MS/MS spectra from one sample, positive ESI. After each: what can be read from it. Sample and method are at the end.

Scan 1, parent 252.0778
165.010	100	C5H6N2NaOS+ (loss of C4H9NO)
140.069	94	C5H11NNaO2+
149.015	86	C5H6N2NaS+
252.078	84	C9H15N3NaO2S+ (precursor)
135.003	73	C3H2N3NaO2+•
178.041	57	C6H9N3NaS+ (loss of C3H6O2)
208.088	39	C8H15N3NaS+ (loss of CO2)
192.057	33	C7H11N3NaS+ (loss of C2H4O2)
80.948	26
193.005	9	C6H6N2NaO2S+ (loss of C3H9N)
184.095	8
194.023	6
166.013	6
208.052	6	C7H11N3NaOS+ (loss of C2H4O)
Assignment: Tentatively Ergothioneine, C[N+](C)(C)C(Cc1cnc([S-])[nH]1)C(=O)O or a related isomer (C9H15N3O2S, [M+Na]+). tR 17 s.
Chance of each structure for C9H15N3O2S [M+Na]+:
  Ergothioneine, C[N+](C)(C)C(Cc1cnc([S-])[nH]1)C(=O)O, p=45%
  not listed, p=55%

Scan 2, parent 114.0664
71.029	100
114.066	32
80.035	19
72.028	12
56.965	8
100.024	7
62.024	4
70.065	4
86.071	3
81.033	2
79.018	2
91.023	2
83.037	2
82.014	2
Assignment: Tentative composition C4H8N3O+. This spectrum alone may not be enough to confirm it. Much of the strong signal is not assigned to this ion. tR 26 s.

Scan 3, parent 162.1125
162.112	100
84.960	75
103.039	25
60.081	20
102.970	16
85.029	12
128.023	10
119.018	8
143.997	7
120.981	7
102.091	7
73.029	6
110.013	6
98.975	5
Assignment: Composition C7H16NO3+; not identified further. tR 27 s.

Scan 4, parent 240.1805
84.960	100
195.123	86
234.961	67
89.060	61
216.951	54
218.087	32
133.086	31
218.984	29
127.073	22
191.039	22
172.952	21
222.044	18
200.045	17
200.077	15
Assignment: Composition C10H26NO5+; not identified further. A better scan would help confirm this. tR 31 s.

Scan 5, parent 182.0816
136.076	100	C8H10NO+ tyrosine immonium
165.055	41	C9H9O3+ (loss of NH3)
123.044	34	C7H7O2+ (loss of C2H5NO)
119.049	23	C8H7O+ (loss of CH5NO2)
147.044	19	C9H7O2+ (loss of H2O + NH3)
113.964	18
137.079	9
182.081	9	C9H12NO3+ (precursor)
72.937	8
131.975	8
91.054	8	C7H7+ benzyl/tropylium
159.969	7
141.959	6
84.960	6
Assignment: Likely Tyrosine, NC(Cc1ccc(O)cc1)C(=O)O (C9H11NO3, [M+H]+). Likely class: Carboxylic acids and derivatives. tR 33 s.
Chance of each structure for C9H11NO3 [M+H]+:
  Tyrosine, NC(Cc1ccc(O)cc1)C(=O)O, p=90%
  not listed, p=10%

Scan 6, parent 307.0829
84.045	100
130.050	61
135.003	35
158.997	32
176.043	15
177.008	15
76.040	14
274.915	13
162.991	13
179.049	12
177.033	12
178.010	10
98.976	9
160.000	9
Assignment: Low-mass fragments fit 84.045 C4H6NO+, 76.040 C2H6NO2+. Commonly read as 84.045 (glutamate or glutamine fragment), though other structures fit. tR 41 s.

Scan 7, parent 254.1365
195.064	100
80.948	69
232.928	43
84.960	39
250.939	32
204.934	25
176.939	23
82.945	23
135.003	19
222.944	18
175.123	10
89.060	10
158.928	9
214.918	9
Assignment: Composition C11H21NNaO4+; not identified further. Another ion of the same compound would help confirm this. Much of the strong signal is not assigned to this ion. tR 44 s.

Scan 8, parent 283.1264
283.127	100	C11H20N2NaO5+ (precursor)
152.032	84	C5H7NNaO3+
239.149	75
89.060	62	C4H9O2+
261.055	56
154.084	53	C6H13NNaO2+
265.116	41	C11H18N2NaO4+ (loss of H2O)
133.087	37	C6H13O3+
279.065	26
158.997	17
177.008	10
170.043	8	C5H9NNaO4+
238.105	7	C10H17NNaO4+ (loss of CH3NO)
144.982	7
Assignment: Tentatively gamma-Glutamylleucine, CC(C)CC(NC(=O)CCC(N)C(=O)O)C(=O)O or a related isomer (C11H20N2O5, [M+Na]+). Likely class: Carboxylic acids and derivatives. Another ion of the same compound would help confirm this. tR 66 s.

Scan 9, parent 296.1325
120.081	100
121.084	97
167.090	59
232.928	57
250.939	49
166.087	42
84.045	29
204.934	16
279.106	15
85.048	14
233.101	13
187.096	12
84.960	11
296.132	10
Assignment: Neutral losses: NH3 to 279.106, C5H7NO3 to 167.090. Low-mass fragments fit 120.081 C8H10N+, 84.045 C4H6NO+. Commonly read as 120.081 (phenylalanine immonium), 84.045 (glutamate or glutamine fragment), though other structures fit. tR 88 s.

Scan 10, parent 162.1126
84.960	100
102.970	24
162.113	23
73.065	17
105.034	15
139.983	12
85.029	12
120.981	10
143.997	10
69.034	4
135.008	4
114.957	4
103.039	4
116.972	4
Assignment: Composition C7H16NO3+; not identified further. A better scan would help confirm this. Much of the strong signal is not assigned to this ion. tR 90 s.

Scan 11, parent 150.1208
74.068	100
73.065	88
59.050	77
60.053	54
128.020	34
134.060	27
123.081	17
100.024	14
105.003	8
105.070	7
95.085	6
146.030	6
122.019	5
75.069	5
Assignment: Composition C7H17O3+; not identified further. The selected precursor is its M+1 isotope peak. tR 91 s.

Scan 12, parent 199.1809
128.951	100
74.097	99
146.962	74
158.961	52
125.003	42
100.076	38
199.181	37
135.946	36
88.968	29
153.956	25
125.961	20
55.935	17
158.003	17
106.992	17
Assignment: Tentative composition C11H23N2O+. This spectrum alone may not be enough to confirm it. Much of the strong signal is not assigned to this ion. tR 95 s.

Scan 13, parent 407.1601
245.096	100	C10H17N2O3S+
145.061	36	C5H9N2O3+
162.022	25	C5H8NO3S+
199.072	22	C8H11N2O4+
130.050	17	C5H8NO3+
101.017	15	C3H5N2S+
144.012	12	C5H6NO2S+
116.017	11	C4H6NOS+
142.069	7	C7H12NS+
84.045	6	C4H6NO+
246.099	6
70.029	6	C3H4NO+
177.033	5
153.066	5	C7H9N2O2+
Assignment: Tentative composition C15H27N4O7S+. tR 95 s.

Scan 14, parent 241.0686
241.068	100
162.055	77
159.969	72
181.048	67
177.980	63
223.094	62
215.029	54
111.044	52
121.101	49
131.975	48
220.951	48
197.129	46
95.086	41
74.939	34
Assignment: Tentative composition C9H14NaO6+. This spectrum alone may not be enough to confirm it. tR 100 s.

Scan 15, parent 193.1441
59.050	100	C3H7O+
135.044	53
58.066	16
91.054	10	C7H7+
57.034	6	C3H5O+
76.040	6
117.091	3
60.053	2
107.049	2
130.017	1
107.960	1
176.144	1
Assignment: C9H21O4+; most likely C9H20O4 as [M+H]+. No structure assigned. Likely class: Organooxygen compounds. tR 106 s.
Chance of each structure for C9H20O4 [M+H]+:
  2-[2-(2-hydroxypropoxy)propoxy]propan-1-ol, CC(O)COC(C)COC(C)CO, p=11%
  2-[2-(3-hydroxypropoxy)propoxy]propan-1-ol, CC(CO)OCC(C)OCCCO, p=4%
  not listed, p=85%

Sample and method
Organism or sample type: Mus musculus
Mass spectrometer: Q Exactive
Time: 10 weeks
Material: blood plasma
Data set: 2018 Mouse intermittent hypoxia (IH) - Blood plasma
